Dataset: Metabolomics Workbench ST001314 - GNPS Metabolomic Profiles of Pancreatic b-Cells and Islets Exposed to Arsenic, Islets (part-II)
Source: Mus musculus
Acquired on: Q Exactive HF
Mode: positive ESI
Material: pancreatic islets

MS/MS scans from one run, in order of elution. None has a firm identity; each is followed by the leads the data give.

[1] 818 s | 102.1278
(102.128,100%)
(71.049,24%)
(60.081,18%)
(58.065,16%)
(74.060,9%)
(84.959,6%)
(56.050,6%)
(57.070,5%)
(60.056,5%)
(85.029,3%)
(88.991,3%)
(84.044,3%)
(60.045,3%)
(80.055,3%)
Composition C6H16N+; not identified further.

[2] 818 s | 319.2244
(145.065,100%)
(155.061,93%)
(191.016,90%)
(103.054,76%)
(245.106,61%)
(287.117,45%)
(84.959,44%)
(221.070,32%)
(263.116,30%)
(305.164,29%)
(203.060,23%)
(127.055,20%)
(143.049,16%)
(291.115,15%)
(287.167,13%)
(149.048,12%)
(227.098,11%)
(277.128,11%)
No formula scored well. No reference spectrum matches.

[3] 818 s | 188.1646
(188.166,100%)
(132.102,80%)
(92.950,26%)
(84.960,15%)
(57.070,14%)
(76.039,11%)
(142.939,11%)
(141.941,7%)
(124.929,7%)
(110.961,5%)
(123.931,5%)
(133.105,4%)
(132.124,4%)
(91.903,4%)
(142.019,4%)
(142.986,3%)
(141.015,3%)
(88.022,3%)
Losses from the precursor: C4H8 to 132.102. No formula scored well. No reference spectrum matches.
